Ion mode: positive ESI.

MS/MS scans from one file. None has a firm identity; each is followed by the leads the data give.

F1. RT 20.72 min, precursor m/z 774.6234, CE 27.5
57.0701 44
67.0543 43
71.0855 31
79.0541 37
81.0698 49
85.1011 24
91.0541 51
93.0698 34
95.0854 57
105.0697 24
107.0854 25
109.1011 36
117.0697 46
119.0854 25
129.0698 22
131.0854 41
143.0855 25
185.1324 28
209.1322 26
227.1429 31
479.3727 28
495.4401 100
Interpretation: Fragments with one fitting formula: 143.0855 C11H11+, 131.0854 C10H11+, 129.0698 C10H9+, 119.0854 C9H11+, 117.0697 C9H9+, 109.1011 C8H13+, 107.0854 C8H11+, 105.0697 C8H9+, 95.0854 C7H11+, 93.0698 C7H9+, 91.0541 C7H7+, 85.1011 C6H13+, 81.0698 C6H9+, 79.0541 C6H7+, 71.0855 C5H11+, 67.0543 C5H7+, 57.0701 C4H9+. Commonly read as 91.0541 (benzyl or tropylium), though other structures fit. Formula: undetermined. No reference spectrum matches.

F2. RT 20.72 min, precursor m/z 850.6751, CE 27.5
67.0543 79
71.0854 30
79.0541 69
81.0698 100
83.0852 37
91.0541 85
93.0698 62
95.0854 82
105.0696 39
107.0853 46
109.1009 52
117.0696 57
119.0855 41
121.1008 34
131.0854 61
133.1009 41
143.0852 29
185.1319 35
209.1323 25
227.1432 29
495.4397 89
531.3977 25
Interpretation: Fragments with one fitting formula: 143.0852 C11H11+, 133.1009 C10H13+, 131.0854 C10H11+, 119.0855 C9H11+, 117.0696 C9H9+, 109.1009 C8H13+, 107.0853 C8H11+, 105.0696 C8H9+, 95.0854 C7H11+, 93.0698 C7H9+, 91.0541 C7H7+, 83.0852 C6H11+, 81.0698 C6H9+, 79.0541 C6H7+, 71.0854 C5H11+, 67.0543 C5H7+. Commonly read as 91.0541 (benzyl or tropylium), though other structures fit. Formula: undetermined. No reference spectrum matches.

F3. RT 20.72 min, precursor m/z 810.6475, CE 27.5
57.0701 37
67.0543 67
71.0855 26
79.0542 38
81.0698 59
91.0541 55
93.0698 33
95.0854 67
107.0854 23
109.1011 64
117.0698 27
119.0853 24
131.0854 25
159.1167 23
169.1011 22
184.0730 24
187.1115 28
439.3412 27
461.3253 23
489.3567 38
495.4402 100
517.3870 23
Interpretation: Fragments with one fitting formula: 169.1011 C13H13+, 159.1167 C12H15+, 131.0854 C10H11+, 119.0853 C9H11+, 117.0698 C9H9+, 109.1011 C8H13+, 107.0854 C8H11+, 95.0854 C7H11+, 93.0698 C7H9+, 91.0541 C7H7+, 81.0698 C6H9+, 79.0542 C6H7+, 71.0855 C5H11+, 67.0543 C5H7+, 57.0701 C4H9+. Commonly read as 91.0541 (benzyl or tropylium), though other structures fit. Formula: undetermined. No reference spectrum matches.

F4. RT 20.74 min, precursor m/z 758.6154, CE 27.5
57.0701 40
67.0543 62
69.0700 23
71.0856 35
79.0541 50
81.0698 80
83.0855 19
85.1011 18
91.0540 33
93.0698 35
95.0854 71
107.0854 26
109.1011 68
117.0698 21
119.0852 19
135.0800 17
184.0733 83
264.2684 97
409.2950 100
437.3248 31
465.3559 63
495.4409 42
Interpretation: Fragments with one fitting formula: 135.0800 C9H11O+, 119.0852 C9H11+, 117.0698 C9H9+, 109.1011 C8H13+, 107.0854 C8H11+, 95.0854 C7H11+, 93.0698 C7H9+, 91.0540 C7H7+, 85.1011 C6H13+, 83.0855 C6H11+, 81.0698 C6H9+, 79.0541 C6H7+, 71.0856 C5H11+, 69.0700 C5H9+, 67.0543 C5H7+, 57.0701 C4H9+. Commonly read as 91.0540 (benzyl or tropylium), though other structures fit. Formula: undetermined. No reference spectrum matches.

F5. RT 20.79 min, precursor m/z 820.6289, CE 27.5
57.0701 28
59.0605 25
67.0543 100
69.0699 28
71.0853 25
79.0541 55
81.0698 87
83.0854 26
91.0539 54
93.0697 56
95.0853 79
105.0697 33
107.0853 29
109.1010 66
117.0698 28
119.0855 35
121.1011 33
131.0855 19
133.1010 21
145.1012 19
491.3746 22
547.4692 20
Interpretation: Tentative composition C48H86NO9+.
Fragment ions: m/z 57.0701 C4H9+; m/z 67.0543 C5H7+; m/z 69.0699 C5H9+; m/z 71.0853 C5H11+; m/z 79.0541 C6H7+; m/z 81.0698 C6H9+; m/z 83.0854 C6H11+; m/z 91.0539 C7H7+; m/z 93.0697 C7H9+; m/z 95.0853 C7H11+; m/z 105.0697 C8H9+; m/z 107.0853 C8H11+; m/z 109.1010 C8H13+; m/z 117.0698 C9H9+; m/z 119.0855 C9H11+; m/z 131.0855 C10H11+; m/z 133.1010 C10H13+; m/z 145.1012 C11H13+

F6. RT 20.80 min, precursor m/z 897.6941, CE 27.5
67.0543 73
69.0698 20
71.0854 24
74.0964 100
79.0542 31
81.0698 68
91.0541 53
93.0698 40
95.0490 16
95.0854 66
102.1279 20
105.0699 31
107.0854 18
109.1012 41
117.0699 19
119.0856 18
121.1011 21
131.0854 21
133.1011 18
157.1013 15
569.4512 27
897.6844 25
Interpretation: Tentative composition C57H94NaO6+.
Fragment ions: m/z 67.0543 C5H7+; m/z 69.0698 C5H9+; m/z 71.0854 C5H11+; m/z 79.0542 C6H7+; m/z 81.0698 C6H9+; m/z 91.0541 C7H7+; m/z 93.0698 C7H9+; m/z 95.0490 C6H7O+; m/z 95.0854 C7H11+; m/z 105.0699 C8H9+; m/z 107.0854 C8H11+; m/z 109.1012 C8H13+; m/z 117.0699 C9H9+; m/z 119.0856 C9H11+; m/z 131.0854 C10H11+; m/z 133.1011 C10H13+; m/z 157.1013 C12H13+; m/z 897.6844 C57H94NaO6+ precursor

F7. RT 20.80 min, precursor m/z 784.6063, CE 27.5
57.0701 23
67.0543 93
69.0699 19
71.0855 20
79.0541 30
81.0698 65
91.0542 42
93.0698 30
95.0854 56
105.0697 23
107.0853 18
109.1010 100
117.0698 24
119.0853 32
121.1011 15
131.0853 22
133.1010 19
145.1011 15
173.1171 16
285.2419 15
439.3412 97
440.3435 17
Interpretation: Fragments with one fitting formula: 173.1171 C9H17O3+, 145.1011 C11H13+, 133.1010 C10H13+, 131.0853 C10H11+, 119.0853 C9H11+, 117.0698 C9H9+, 109.1010 C8H13+, 107.0853 C8H11+, 105.0697 C8H9+, 95.0854 C7H11+, 93.0698 C7H9+, 91.0542 C7H7+, 81.0698 C6H9+, 79.0541 C6H7+, 71.0855 C5H11+, 69.0699 C5H9+, 67.0543 C5H7+, 57.0701 C4H9+. Commonly read as 91.0542 (benzyl or tropylium), though other structures fit. Formula: undetermined. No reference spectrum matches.

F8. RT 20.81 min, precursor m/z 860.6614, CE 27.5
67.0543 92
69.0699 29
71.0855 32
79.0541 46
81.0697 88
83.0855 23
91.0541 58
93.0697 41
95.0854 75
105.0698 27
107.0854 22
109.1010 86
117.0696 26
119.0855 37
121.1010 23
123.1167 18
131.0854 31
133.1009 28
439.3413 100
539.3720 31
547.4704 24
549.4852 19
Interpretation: Fragments with one fitting formula: 133.1009 C10H13+, 131.0854 C10H11+, 119.0855 C9H11+, 117.0696 C9H9+, 109.1010 C8H13+, 107.0854 C8H11+, 105.0698 C8H9+, 95.0854 C7H11+, 93.0697 C7H9+, 91.0541 C7H7+, 83.0855 C6H11+, 81.0697 C6H9+, 79.0541 C6H7+, 71.0855 C5H11+, 69.0699 C5H9+, 67.0543 C5H7+. Commonly read as 91.0541 (benzyl or tropylium), though other structures fit. Formula: undetermined. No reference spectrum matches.

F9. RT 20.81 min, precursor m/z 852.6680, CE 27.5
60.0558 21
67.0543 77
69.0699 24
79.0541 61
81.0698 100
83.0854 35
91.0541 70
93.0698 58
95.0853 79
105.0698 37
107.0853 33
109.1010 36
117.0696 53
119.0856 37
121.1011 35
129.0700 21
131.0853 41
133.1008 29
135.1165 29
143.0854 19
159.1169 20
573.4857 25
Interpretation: Fragments with one fitting formula: 159.1169 C12H15+, 143.0854 C11H11+, 135.1165 C10H15+, 133.1008 C10H13+, 131.0853 C10H11+, 129.0700 C10H9+, 119.0856 C9H11+, 117.0696 C9H9+, 109.1010 C8H13+, 107.0853 C8H11+, 105.0698 C8H9+, 95.0853 C7H11+, 93.0698 C7H9+, 91.0541 C7H7+, 83.0854 C6H11+, 81.0698 C6H9+, 79.0541 C6H7+, 69.0699 C5H9+, 67.0543 C5H7+. Commonly read as 91.0541 (benzyl or tropylium), though other structures fit. Formula: undetermined. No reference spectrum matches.

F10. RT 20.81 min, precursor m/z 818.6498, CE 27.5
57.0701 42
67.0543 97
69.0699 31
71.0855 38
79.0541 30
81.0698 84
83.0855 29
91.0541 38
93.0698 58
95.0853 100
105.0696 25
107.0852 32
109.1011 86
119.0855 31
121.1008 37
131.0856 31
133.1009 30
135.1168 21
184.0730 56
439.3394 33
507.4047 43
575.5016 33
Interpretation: Fragments with one fitting formula: 135.1168 C10H15+, 133.1009 C10H13+, 131.0856 C10H11+, 119.0855 C9H11+, 109.1011 C8H13+, 107.0852 C8H11+, 105.0696 C8H9+, 95.0853 C7H11+, 93.0698 C7H9+, 91.0541 C7H7+, 83.0855 C6H11+, 81.0698 C6H9+, 79.0541 C6H7+, 71.0855 C5H11+, 69.0699 C5H9+, 67.0543 C5H7+, 57.0701 C4H9+. Commonly read as 91.0541 (benzyl or tropylium), though other structures fit. Formula: undetermined. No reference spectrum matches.

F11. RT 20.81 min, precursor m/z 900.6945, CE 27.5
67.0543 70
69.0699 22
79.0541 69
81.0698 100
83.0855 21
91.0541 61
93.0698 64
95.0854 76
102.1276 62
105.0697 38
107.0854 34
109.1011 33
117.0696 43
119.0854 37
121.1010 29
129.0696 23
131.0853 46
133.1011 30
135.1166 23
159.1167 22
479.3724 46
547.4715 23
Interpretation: Fragments with one fitting formula: 159.1167 C12H15+, 135.1166 C10H15+, 133.1011 C10H13+, 131.0853 C10H11+, 129.0696 C10H9+, 119.0854 C9H11+, 117.0696 C9H9+, 109.1011 C8H13+, 107.0854 C8H11+, 105.0697 C8H9+, 102.1276 C6H16N+, 95.0854 C7H11+, 93.0698 C7H9+, 91.0541 C7H7+, 83.0855 C6H11+, 81.0698 C6H9+, 79.0541 C6H7+, 69.0699 C5H9+, 67.0543 C5H7+. Commonly read as 91.0541 (benzyl or tropylium), though other structures fit. Formula: undetermined. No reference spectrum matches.

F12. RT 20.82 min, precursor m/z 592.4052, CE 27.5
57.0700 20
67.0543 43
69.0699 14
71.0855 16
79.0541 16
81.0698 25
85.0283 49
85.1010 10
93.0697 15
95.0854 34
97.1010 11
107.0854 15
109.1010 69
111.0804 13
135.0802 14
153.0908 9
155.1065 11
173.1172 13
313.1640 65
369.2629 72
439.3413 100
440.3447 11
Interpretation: Formula candidates: C30H58NO10+ (score 0.81, explains 97%). Under C30H58NO10+: fragments: 439.3413 C26H47O5+, 369.2629 C21H37O5+, 313.1640 C16H25O6+, 173.1172 C9H17O3+, 155.1065 C9H15O2+, 153.0908 C9H13O2+, 135.0802 C9H11O+, 111.0804 C7H11O+, 109.1010 C8H13+, 107.0854 C8H11+, 97.1010 C7H13+, 95.0854 C7H11+, 93.0697 C7H9+, 85.1010 C6H13+, 85.0283 C4H5O2+, 81.0698 C6H9+, 79.0541 C6H7+, 71.0855 C5H11+, 69.0699 C5H9+, 67.0543 C5H7+, 57.0700 C4H9+. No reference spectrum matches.

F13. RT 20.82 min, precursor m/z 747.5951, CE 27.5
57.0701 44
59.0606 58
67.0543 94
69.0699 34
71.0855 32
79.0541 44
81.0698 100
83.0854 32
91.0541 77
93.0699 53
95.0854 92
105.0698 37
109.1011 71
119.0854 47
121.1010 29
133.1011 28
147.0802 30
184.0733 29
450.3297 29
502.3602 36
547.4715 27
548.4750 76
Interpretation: Fragments with one fitting formula: 133.1011 C10H13+, 119.0854 C9H11+, 109.1011 C8H13+, 105.0698 C8H9+, 95.0854 C7H11+, 93.0699 C7H9+, 91.0541 C7H7+, 83.0854 C6H11+, 81.0698 C6H9+, 79.0541 C6H7+, 71.0855 C5H11+, 69.0699 C5H9+, 67.0543 C5H7+, 59.0606 C2H7N2+, 57.0701 C4H9+. Commonly read as 91.0541 (benzyl or tropylium), though other structures fit. Formula: undetermined. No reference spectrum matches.

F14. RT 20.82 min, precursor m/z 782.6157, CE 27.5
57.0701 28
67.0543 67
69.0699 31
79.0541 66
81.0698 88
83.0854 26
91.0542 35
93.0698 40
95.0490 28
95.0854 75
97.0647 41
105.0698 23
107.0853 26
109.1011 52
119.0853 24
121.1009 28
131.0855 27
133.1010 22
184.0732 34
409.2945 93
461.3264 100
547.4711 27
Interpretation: Fragments with one fitting formula: 133.1010 C10H13+, 131.0855 C10H11+, 119.0853 C9H11+, 109.1011 C8H13+, 107.0853 C8H11+, 105.0698 C8H9+, 97.0647 C6H9O+, 95.0854 C7H11+, 95.0490 C6H7O+, 93.0698 C7H9+, 91.0542 C7H7+, 83.0854 C6H11+, 81.0698 C6H9+, 79.0541 C6H7+, 69.0699 C5H9+, 67.0543 C5H7+, 57.0701 C4H9+. Commonly read as 91.0542 (benzyl or tropylium), though other structures fit. Formula: undetermined. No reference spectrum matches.

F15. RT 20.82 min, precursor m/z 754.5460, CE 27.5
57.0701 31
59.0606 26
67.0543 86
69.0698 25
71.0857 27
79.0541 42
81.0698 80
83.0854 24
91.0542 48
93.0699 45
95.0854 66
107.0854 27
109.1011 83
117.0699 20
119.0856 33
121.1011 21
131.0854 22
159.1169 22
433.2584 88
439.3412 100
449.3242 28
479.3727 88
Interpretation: Tentative composition C42H76NO10+. This spectrum alone may not be enough to confirm it.
Fragment ions: m/z 57.0701 C4H9+; m/z 67.0543 C5H7+; m/z 69.0698 C5H9+; m/z 71.0857 C5H11+; m/z 79.0541 C6H7+; m/z 81.0698 C6H9+; m/z 83.0854 C6H11+; m/z 91.0542 C7H7+; m/z 93.0699 C7H9+; m/z 95.0854 C7H11+; m/z 107.0854 C8H11+; m/z 109.1011 C8H13+; m/z 117.0699 C9H9+; m/z 119.0856 C9H11+; m/z 131.0854 C10H11+; m/z 159.1169 C12H15+; m/z 439.3412 C26H47O5+; m/z 449.3242 C27H45O5+; m/z 479.3727 C29H51O5+

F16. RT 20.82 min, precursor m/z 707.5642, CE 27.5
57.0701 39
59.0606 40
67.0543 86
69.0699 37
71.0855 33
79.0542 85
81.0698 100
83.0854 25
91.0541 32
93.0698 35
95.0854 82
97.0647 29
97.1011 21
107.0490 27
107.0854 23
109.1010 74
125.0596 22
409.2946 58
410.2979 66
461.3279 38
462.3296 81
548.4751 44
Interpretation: Fragments with one fitting formula: 125.0596 C7H9O2+, 109.1010 C8H13+, 107.0854 C8H11+, 107.0490 C7H7O+, 97.1011 C7H13+, 97.0647 C6H9O+, 95.0854 C7H11+, 93.0698 C7H9+, 91.0541 C7H7+, 83.0854 C6H11+, 81.0698 C6H9+, 79.0542 C6H7+, 71.0855 C5H11+, 69.0699 C5H9+, 67.0543 C5H7+, 59.0606 C2H7N2+, 57.0701 C4H9+. Commonly read as 91.0541 (benzyl or tropylium), though other structures fit. Formula: undetermined. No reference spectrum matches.

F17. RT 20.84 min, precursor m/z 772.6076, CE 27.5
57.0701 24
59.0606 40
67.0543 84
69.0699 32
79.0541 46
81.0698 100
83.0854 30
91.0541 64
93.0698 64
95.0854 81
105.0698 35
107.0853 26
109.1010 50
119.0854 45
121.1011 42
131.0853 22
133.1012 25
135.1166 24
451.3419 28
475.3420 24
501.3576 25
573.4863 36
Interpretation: Fragments with one fitting formula: 135.1166 C10H15+, 133.1012 C10H13+, 131.0853 C10H11+, 119.0854 C9H11+, 109.1010 C8H13+, 107.0853 C8H11+, 105.0698 C8H9+, 95.0854 C7H11+, 93.0698 C7H9+, 91.0541 C7H7+, 83.0854 C6H11+, 81.0698 C6H9+, 79.0541 C6H7+, 69.0699 C5H9+, 67.0543 C5H7+, 59.0606 C2H7N2+, 57.0701 C4H9+. Commonly read as 91.0541 (benzyl or tropylium), though other structures fit. Formula: undetermined. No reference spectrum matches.

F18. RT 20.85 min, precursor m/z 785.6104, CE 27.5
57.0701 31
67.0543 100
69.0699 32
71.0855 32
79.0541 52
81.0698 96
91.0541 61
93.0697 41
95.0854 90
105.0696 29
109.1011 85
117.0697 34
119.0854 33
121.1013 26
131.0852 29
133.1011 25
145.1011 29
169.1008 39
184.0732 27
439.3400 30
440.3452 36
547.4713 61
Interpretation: Fragments with one fitting formula: 169.1008 C13H13+, 145.1011 C11H13+, 133.1011 C10H13+, 131.0852 C10H11+, 119.0854 C9H11+, 117.0697 C9H9+, 109.1011 C8H13+, 105.0696 C8H9+, 95.0854 C7H11+, 93.0697 C7H9+, 91.0541 C7H7+, 81.0698 C6H9+, 79.0541 C6H7+, 71.0855 C5H11+, 69.0699 C5H9+, 67.0543 C5H7+, 57.0701 C4H9+. Commonly read as 91.0541 (benzyl or tropylium), though other structures fit. Formula: undetermined. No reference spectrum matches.

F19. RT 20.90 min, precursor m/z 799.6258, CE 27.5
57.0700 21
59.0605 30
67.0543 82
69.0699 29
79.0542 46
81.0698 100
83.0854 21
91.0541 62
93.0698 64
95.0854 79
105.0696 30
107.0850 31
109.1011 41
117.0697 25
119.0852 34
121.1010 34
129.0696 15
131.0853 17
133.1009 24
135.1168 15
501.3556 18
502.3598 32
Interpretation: Fragments with one fitting formula: 135.1168 C10H15+, 133.1009 C10H13+, 131.0853 C10H11+, 129.0696 C10H9+, 119.0852 C9H11+, 117.0697 C9H9+, 109.1011 C8H13+, 107.0850 C8H11+, 105.0696 C8H9+, 95.0854 C7H11+, 93.0698 C7H9+, 91.0541 C7H7+, 83.0854 C6H11+, 81.0698 C6H9+, 79.0542 C6H7+, 69.0699 C5H9+, 67.0543 C5H7+, 59.0605 C2H7N2+, 57.0700 C4H9+. Commonly read as 91.0541 (benzyl or tropylium), though other structures fit. Formula: undetermined. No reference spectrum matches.

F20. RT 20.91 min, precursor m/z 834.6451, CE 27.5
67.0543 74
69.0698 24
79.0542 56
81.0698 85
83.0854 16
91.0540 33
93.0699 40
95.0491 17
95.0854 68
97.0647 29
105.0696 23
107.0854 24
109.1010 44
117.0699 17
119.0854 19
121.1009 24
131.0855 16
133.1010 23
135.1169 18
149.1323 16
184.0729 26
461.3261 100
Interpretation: Fragments with one fitting formula: 149.1323 C11H17+, 135.1169 C10H15+, 133.1010 C10H13+, 131.0855 C10H11+, 119.0854 C9H11+, 117.0699 C9H9+, 109.1010 C8H13+, 107.0854 C8H11+, 105.0696 C8H9+, 97.0647 C6H9O+, 95.0854 C7H11+, 95.0491 C6H7O+, 93.0699 C7H9+, 91.0540 C7H7+, 83.0854 C6H11+, 81.0698 C6H9+, 79.0542 C6H7+, 69.0698 C5H9+, 67.0543 C5H7+. Commonly read as 91.0540 (benzyl or tropylium), though other structures fit. Formula: undetermined. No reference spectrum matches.

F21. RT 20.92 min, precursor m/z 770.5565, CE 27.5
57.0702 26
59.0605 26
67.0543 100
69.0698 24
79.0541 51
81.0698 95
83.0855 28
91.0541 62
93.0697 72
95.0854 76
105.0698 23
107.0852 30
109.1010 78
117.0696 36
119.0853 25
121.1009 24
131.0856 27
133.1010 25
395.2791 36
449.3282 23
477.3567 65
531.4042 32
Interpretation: Fragments with one fitting formula: 133.1010 C10H13+, 131.0856 C10H11+, 119.0853 C9H11+, 117.0696 C9H9+, 109.1010 C8H13+, 107.0852 C8H11+, 105.0698 C8H9+, 95.0854 C7H11+, 93.0697 C7H9+, 91.0541 C7H7+, 83.0855 C6H11+, 81.0698 C6H9+, 79.0541 C6H7+, 69.0698 C5H9+, 67.0543 C5H7+, 59.0605 C2H7N2+, 57.0702 C4H9+. Commonly read as 91.0541 (benzyl or tropylium), though other structures fit. Formula: undetermined. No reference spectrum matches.

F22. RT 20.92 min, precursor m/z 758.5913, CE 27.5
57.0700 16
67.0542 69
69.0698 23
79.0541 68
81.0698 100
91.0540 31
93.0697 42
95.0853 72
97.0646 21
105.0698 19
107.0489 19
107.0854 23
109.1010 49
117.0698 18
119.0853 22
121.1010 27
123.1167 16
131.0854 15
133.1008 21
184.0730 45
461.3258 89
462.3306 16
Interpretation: Formula candidates: C46H80NO7+ (score 0.78, explains 97%). Under C46H80NO7+: main product ions: 461.3258 C28H45O5+, 133.1008 C10H13+, 131.0854 C10H11+, 119.0853 C9H11+, 117.0698 C9H9+, 109.1010 C8H13+, 107.0854 C8H11+, 107.0489 C7H7O+, 105.0698 C8H9+, 97.0646 C6H9O+, 95.0853 C7H11+, 93.0697 C7H9+, 91.0540 C7H7+, 81.0698 C6H9+, 79.0541 C6H7+, 69.0698 C5H9+, 67.0542 C5H7+, 57.0700 C4H9+. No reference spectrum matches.
